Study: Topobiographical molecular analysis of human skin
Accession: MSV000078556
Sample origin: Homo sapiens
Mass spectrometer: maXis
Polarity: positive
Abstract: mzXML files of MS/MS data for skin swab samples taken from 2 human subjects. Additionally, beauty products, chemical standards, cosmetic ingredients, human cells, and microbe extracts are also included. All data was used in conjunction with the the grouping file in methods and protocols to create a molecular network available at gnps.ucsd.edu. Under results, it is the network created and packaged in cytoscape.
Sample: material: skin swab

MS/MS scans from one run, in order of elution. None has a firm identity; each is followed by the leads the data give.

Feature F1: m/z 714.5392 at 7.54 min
177.0883 | 12 C11H13O2+
227.1303 | 11
283.2630 | 100 C18H35O2+
284.2643 | 20
285.2695 | 12
309.1887 | 8 C14H29O7+
311.2926 | 10 C20H39O2+
365.2173 | 8 C17H33O8+
432.3047 | 10
438.1779 | 8
697.5064 | 26 C36H73O12+
699.5184 | 8
711.4941 | 12
714.5338 | 56 precursor
What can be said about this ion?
Tentatively CCCCCCCCCCCCCCCC(=O)OCCOCCOCCOCCOCCOCCOCCOCCOCCOCCO or a related isomer (C36H72O12, [M+NH4]+). Likely class: Fatty Acyls. This scan alone may not settle the call. (p = 0.64).
Candidates for C36H72O12 [M+NH4]+, with the chance of each: 64% CCCCCCCCCCCCCCCC(=O)OCCOCCOCCOCCOCCOCCOCCOCCOCCOCCO; 36% not listed

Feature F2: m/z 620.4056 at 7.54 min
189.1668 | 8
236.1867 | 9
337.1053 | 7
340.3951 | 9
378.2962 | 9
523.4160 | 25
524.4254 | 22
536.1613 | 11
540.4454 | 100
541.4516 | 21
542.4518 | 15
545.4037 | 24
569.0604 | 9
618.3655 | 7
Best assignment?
Ion formula probably C28H62NO11S+. This ion alone may not settle the call.

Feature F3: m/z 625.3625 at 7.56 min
107.9717 | 8
267.1150 | 6
281.2466 | 6
283.2592 | 10 C18H35O2+
422.3181 | 6
425.1707 | 7
500.3562 | 7
523.4214 | 9
543.4410 | 7
545.4033 | 100 C28H58NaO8+
546.4059 | 38
547.4054 | 10
559.3181 | 7
579.3651 | 8 C27H56NaO11+
Annotation?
Likely formula C28H58O11S ([M+Na]+, ion C28H58NaO11S+). This scan alone may not settle the call. (p = 0.74).
Candidates for C28H58O11S [M+Na]+, with the chance of each: 36% CCCCCCCCCCCCCCOCCOCCOCCOCCOCCOCCOCCOS(=O)(=O)O; 64% not listed

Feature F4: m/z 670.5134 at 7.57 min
133.0852 | 5 C6H13O3+
228.2113 | 5
283.2632 | 40 C18H35O2+
284.2682 | 21
289.2246 | 5
327.2965 | 7
472.2988 | 5
585.4806 | 5
589.4290 | 100 C32H61O9+
590.4323 | 13
591.4301 | 9
653.4825 | 8 C34H69O11+
668.4796 | 5
670.5170 | 35
What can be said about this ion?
Tentatively CCCCCCCCCCCCCCCC(=O)OCCOCCOCCOCCOCCOCCOCCOCCOCCO or a related isomer (C34H68O11, [M+NH4]+). Likely class: Fatty Acyls. This scan alone may not settle the call. (p = 0.59).
Candidates for C34H68O11 [M+NH4]+, with the chance of each: 59% CCCCCCCCCCCCCCCC(=O)OCCOCCOCCOCCOCCOCCOCCOCCOCCO; 41% not listed

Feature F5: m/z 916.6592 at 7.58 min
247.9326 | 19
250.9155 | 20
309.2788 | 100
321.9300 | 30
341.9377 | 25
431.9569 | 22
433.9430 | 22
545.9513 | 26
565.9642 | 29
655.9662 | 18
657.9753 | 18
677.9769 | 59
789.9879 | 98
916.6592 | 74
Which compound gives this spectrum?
Ion formula probably C50H95NO11P+. This ion alone may not settle the call. Much of the strong signal is not assigned to this ion.

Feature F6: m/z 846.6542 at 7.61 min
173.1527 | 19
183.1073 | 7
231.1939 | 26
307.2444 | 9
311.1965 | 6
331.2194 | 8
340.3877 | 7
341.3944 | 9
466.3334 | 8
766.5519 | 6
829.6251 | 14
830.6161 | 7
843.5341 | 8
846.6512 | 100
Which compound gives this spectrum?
Ion formula probably C43H92NO14+. This scan alone may not settle the call.

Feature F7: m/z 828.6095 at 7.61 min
107.0882 | 9
133.0851 | 9 C6H13O3+
173.1535 | 36 C10H21O2+
177.1174 | 9
231.1971 | 18
309.2790 | 100 C20H37O2+
310.2821 | 26
405.3163 | 9
811.5805 | 18 C42H83O14+
812.5890 | 18
824.4493 | 9
825.5217 | 11
826.4461 | 20
828.6093 | 97 precursor
Which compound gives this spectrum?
Likely formula C42H82O14 ([M+NH4]+, ion C42H86NO14+). This scan alone may not settle the call. (p = 0.76).
Candidates for C42H82O14 [M+NH4]+, with the chance of each: 41% CCCCCCCCC=CCCCCCCCC(=O)OCCOCCOCCOCCOCCOCCOCCOCCOCCOCCOCCOCCO; 3% CCCCCCCCC=CCCCCCCCC(=O)C(O)COCCOCCOCCOCCOCCOCCOCCOCCOCCOCCOCCO; 56% not listed

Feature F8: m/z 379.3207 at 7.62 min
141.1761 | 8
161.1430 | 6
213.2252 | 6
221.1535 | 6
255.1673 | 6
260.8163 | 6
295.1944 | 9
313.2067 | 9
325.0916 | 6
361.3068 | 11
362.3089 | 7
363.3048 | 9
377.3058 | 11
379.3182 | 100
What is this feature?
Ion formula probably C22H44NaO3+. This ion alone may not settle the call.

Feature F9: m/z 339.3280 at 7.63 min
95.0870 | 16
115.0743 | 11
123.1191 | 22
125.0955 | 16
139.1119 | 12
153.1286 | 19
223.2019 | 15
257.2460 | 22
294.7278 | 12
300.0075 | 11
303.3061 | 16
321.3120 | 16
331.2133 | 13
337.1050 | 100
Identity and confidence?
Ion formula probably C22H43O2+. This scan alone may not settle the call.

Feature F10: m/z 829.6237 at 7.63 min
115.1124 | 29 C7H15O+
117.0920 | 16 C6H13O2+
159.1338 | 8
173.1544 | 100 C10H21O2+
174.1557 | 9
175.1333 | 10 C9H19O3+
231.1953 | 47 C13H27O3+
233.1786 | 12
249.2018 | 10 C13H29O4+
289.2385 | 12 C16H33O4+
309.2798 | 18 C20H37O2+
333.2458 | 9
347.2773 | 13 C19H39O5+
441.2299 | 9
What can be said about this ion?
Likely formula C43H88O14 ([M+H]+, ion C43H89O14+). Likely class: Organooxygen compounds. This scan alone may not settle the call. (p = 0.84).
Candidates for C43H88O14 [M+H]+, with the chance of each: 15% CCCCOC(C)COC(C)COC(C)COC(C)COC(C)COC(C)COC(C)COC(C)COC(C)COC(C)COC(C)COC(C)COC(C)CO; 6% CCCCOCC(C)OCC(C)OCC(C)OCC(C)OCC(C)OCC(C)OCC(C)OCC(C)OCC(C)OCC(C)OCC(C)OCC(C)OCC(C)O (in silico); 4% CCCCOCCCOCCCOCCCOCCCOCCCOCCCOCCCOCCCOCCCOCCCOCCCOCCCOCCCO; 75% not listed

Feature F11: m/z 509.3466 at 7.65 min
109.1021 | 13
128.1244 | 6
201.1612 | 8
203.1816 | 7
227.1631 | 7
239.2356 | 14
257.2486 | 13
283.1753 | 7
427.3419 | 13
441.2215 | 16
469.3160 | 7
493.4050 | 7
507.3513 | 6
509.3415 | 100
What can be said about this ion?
Ion formula probably C27H50NaO7+. This ion alone may not settle the call.

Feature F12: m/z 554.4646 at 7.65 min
133.0856 | 22
177.1110 | 12
283.0298 | 11
299.2915 | 16 C19H39O2+
301.2107 | 27
303.2447 | 10
327.2007 | 43 C14H31O8+
331.2139 | 23
343.3203 | 11
449.3866 | 9
537.4350 | 87 C29H61O8+
538.4350 | 38
539.4393 | 13
554.4590 | 100 precursor
What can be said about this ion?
Tentatively CCCCCCCCCCCCCCCOCCOCCOCCOCCOCCOCCOCCO or a related isomer (C29H60O8, [M+NH4]+). Likely class: Organooxygen compounds. This scan alone may not settle the call. (p = 0.59).
Candidates for C29H60O8 [M+NH4]+, with the chance of each: 59% CCCCCCCCCCCCCCCOCCOCCOCCOCCOCCOCCOCCO; 41% not listed

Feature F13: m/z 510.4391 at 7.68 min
109.1000 | 7 C8H13+
177.1132 | 19
191.1084 | 11
205.1214 | 12 C13H17O2+
283.1779 | 19
299.2916 | 9
300.2972 | 11
332.8048 | 8
343.3184 | 12
468.2647 | 8
493.4108 | 100 C27H57O7+
494.4144 | 19
495.4193 | 12
510.4371 | 30 precursor
Identity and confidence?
Tentatively CCCCCCCCCCCCCCCOCCOCCOCCOCCOCCOCCO or a related isomer (C27H56O7, [M+NH4]+). This scan alone may not settle the call. (p = 0.53).
Candidates for C27H56O7 [M+NH4]+, with the chance of each: 53% CCCCCCCCCCCCCCCOCCOCCOCCOCCOCCOCCO; 47% not listed

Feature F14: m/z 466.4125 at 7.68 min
105.0745 | 7
133.0863 | 27
177.1117 | 12
224.0428 | 7
225.0945 | 7
237.2208 | 8 C16H29O+
239.1505 | 43
242.1610 | 7
255.2787 | 7
306.8546 | 6
411.2905 | 7
449.3857 | 100 C25H53O6+
450.3873 | 28
466.4148 | 10
What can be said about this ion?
Likely formula C25H52O6 ([M+NH4]+, ion C25H56NO6+). (p = 0.78).
Candidates for C25H52O6 [M+NH4]+, with the chance of each: 45% CCCCCCCCCCCCCCCOCCOCCOCCOCCOCCO; 7% CC(C)CCCC(C)CCCC(C)CCOCCOCCOCCOCCOCCO; 48% not listed

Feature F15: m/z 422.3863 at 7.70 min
107.0709 | 7 C4H11O3+
117.0880 | 12
127.1430 | 7
133.0857 | 12
177.1109 | 15
195.1228 | 57 C8H19O5+
231.1873 | 8
251.0492 | 9
275.2719 | 7 C20H35+
340.2857 | 12
405.3575 | 100 C23H49O5+
406.3666 | 20
407.3583 | 8
420.3089 | 13
Which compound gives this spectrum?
Ion formula probably C23H52NO5+. This scan alone may not settle the call. (p = 0.73).
Candidates for C23H48O5 [M+NH4]+, with the chance of each: 24% 2-[2-[2-(2-pentadecoxyethoxy)ethoxy]ethoxy]ethanol, CCCCCCCCCCCCCCCOCCOCCOCCOCCO; 76% not listed

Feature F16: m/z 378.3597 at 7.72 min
98.9723 | 7
111.1227 | 8
133.0109 | 7
133.0868 | 19
141.1678 | 7
151.0974 | 100 C6H15O4+
152.1028 | 11
156.9782 | 8
255.2626 | 8
299.3159 | 8
320.1494 | 7
357.1873 | 10
361.3308 | 79 C21H45O4+
362.3324 | 34
What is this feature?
Tentatively 2-[2-(2-pentadecoxyethoxy)ethoxy]ethanol, CCCCCCCCCCCCCCCOCCOCCOCCO or a related isomer (C21H44O4, [M+NH4]+). This scan alone may not settle the call. (p = 0.54).
Candidates for C21H44O4 [M+NH4]+, with the chance of each: 54% 2-[2-(2-pentadecoxyethoxy)ethoxy]ethanol, CCCCCCCCCCCCCCCOCCOCCOCCO; 46% not listed

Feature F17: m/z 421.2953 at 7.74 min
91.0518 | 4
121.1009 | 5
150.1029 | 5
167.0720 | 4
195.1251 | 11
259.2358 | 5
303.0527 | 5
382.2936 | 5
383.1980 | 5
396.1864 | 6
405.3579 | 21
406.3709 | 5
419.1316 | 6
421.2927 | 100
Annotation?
Ion formula probably C23H42NaO5+. This ion alone may not settle the call.

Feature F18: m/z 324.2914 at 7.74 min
109.1038 | 19
125.0950 | 13 C8H13O+
139.1125 | 15 C9H15O+
149.1334 | 12 C11H17+
181.1558 | 15 C12H21O+
191.1754 | 16
195.1745 | 23 C13H23O+
209.1890 | 13 C14H25O+
241.2214 | 15
247.2418 | 65 C18H31+
248.2475 | 14
265.2524 | 100 C18H33O+
266.2530 | 26
285.2932 | 13
Identity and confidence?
Ion formula probably C20H38NO2+. (p = 0.64)

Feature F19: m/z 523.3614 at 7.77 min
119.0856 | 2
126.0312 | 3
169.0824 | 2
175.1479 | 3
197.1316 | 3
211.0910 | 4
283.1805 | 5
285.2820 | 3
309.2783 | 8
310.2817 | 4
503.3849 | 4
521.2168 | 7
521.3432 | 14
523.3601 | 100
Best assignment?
Ion formula C28H52NaO7+; adduct and structure open. This ion alone may not settle the call.

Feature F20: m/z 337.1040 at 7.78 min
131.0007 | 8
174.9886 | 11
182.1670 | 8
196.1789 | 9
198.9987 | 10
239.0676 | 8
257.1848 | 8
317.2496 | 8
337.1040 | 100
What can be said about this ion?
Ion formula C18H18NaO5+; adduct and structure open. This ion alone may not settle the call.

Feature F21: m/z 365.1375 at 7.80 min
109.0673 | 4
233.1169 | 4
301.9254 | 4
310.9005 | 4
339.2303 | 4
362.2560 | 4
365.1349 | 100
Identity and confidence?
Ion formula probably C20H22NaO5+. This ion alone may not settle the call.

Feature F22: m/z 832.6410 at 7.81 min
97.0983 | 2
116.0825 | 2
133.0866 | 5 C6H13O3+
273.1109 | 2 C16H17O4+
283.2628 | 3 C18H35O2+
397.2480 | 2 C29H33O+
441.2715 | 4
608.6644 | 3
695.8017 | 3
794.5449 | 3
815.6080 | 12 C42H87O14+
816.6106 | 9
817.6490 | 3
832.6335 | 100 precursor
What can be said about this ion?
Ion formula probably C42H90NO14+. Likely class: Organooxygen compounds. This scan alone may not settle the call. (p = 0.86)

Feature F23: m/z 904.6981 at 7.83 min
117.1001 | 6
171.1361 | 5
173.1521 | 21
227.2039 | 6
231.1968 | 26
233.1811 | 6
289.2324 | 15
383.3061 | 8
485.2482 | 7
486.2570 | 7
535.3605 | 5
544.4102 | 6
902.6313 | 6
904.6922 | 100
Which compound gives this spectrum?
Ion formula probably C46H98NO15+. This ion alone may not settle the call.

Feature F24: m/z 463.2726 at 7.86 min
115.1121 | 5 C7H15O+
151.1009 | 3
173.1543 | 14 C10H21O2+
185.1342 | 3
231.1927 | 7 C13H27O3+
243.1768 | 7 C14H27OS+
289.2340 | 5 C16H33O4+
298.2817 | 5
363.3335 | 5
383.3145 | 100 C21H44NaO4+
384.3164 | 21
421.3595 | 7
445.3621 | 4
463.2669 | 10 precursor
What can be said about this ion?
Tentatively 2-[2-(2-pentadecoxyethoxy)ethoxy]ethyl hydrogen sulfate, CCCCCCCCCCCCCCCOCCOCCOCCOS(=O)(=O)O or a related isomer (C21H44O7S, [M+Na]+). This scan alone may not settle the call. (p = 0.58).
Candidates for C21H44O7S [M+Na]+, with the chance of each: 58% 2-[2-(2-pentadecoxyethoxy)ethoxy]ethyl hydrogen sulfate, CCCCCCCCCCCCCCCOCCOCCOCCOS(=O)(=O)O; 42% not listed

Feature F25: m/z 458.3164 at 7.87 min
133.0855 | 9 C6H13O3+
151.0961 | 21 C6H15O4+
152.0992 | 10
173.1531 | 6 C10H21O2+
177.1546 | 6
231.1910 | 8
269.7210 | 6
299.2989 | 10
350.2894 | 6 C18H40NO5+
361.3310 | 100 C21H45O4+
362.3347 | 19
378.3594 | 8
441.3427 | 7
456.3777 | 12
What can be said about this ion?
Tentatively 2-[2-(2-pentadecoxyethoxy)ethoxy]ethyl hydrogen sulfate, CCCCCCCCCCCCCCCOCCOCCOCCOS(=O)(=O)O or a related isomer (C21H44O7S, [M+NH4]+). Likely class: Organic sulfuric acids and derivatives. This scan alone may not settle the call. (p = 0.57).
Candidates for C21H44O7S [M+NH4]+, with the chance of each: 57% 2-[2-(2-pentadecoxyethoxy)ethoxy]ethyl hydrogen sulfate, CCCCCCCCCCCCCCCOCCOCCOCCOS(=O)(=O)O; 43% not listed

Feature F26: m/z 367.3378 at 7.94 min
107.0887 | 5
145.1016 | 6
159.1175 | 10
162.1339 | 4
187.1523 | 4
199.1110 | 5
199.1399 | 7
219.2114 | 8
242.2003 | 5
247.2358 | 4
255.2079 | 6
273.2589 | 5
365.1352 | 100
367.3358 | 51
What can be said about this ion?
Ion formula probably C27H43+. This scan alone may not settle the call.

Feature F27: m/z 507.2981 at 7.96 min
151.1155 | 8
190.0867 | 7
209.2033 | 7
225.1549 | 8
248.8740 | 9
283.1764 | 8 C12H27O7+
311.3015 | 11
406.2375 | 8
427.3404 | 100 C23H48NaO5+
428.3407 | 39
429.3459 | 10
493.4117 | 8
503.8221 | 12
507.2921 | 11 precursor
Best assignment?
Tentatively CCCCCCCCCCCCCCCOCCOCCOCCOCCOS(=O)(=O)O or a related isomer (C23H48O8S, [M+Na]+). Likely class: Organic sulfuric acids and derivatives. This scan alone may not settle the call. (p = 0.60).
Candidates for C23H48O8S [M+Na]+, with the chance of each: 60% CCCCCCCCCCCCCCCOCCOCCOCCOCCOS(=O)(=O)O; 40% not listed

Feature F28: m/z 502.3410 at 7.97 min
98.0724 | 6
103.0504 | 6
137.0957 | 6 C9H13O+
141.1100 | 12
143.1103 | 5
161.0093 | 6
195.1255 | 11
395.3320 | 6
405.3554 | 100 C23H49O5+
406.3595 | 23
420.3144 | 8 C22H46NO4S+
422.3815 | 17
423.3865 | 6
499.3692 | 6
What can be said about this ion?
Tentatively CCCCCCCCCCCCCCCOCCOCCOCCOCCOS(=O)(=O)O or a related isomer (C23H48O8S, [M+NH4]+). Likely class: Organic sulfuric acids and derivatives. (p = 0.59).
Candidates for C23H48O8S [M+NH4]+, with the chance of each: 59% CCCCCCCCCCCCCCCOCCOCCOCCOCCOS(=O)(=O)O; 41% not listed

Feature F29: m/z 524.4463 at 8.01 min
133.0881 | 9
155.1775 | 4 C11H23+
177.1138 | 10
269.2881 | 5
283.1769 | 27
313.3093 | 20
314.3101 | 7
357.3401 | 5
419.3681 | 8 C24H51O5+
507.4251 | 100 C28H59O7+
508.4269 | 23
509.4276 | 8
522.2225 | 5
524.4510 | 35 precursor
Identity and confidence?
Ion formula probably C28H62NO7+. This scan alone may not settle the call. (p = 0.68).
Candidates for C28H58O7 [M+NH4]+, with the chance of each: 33% CCCCCCCCCCCCCCCCOCCOCCOCCOCCOCCOCCO; 67% not listed
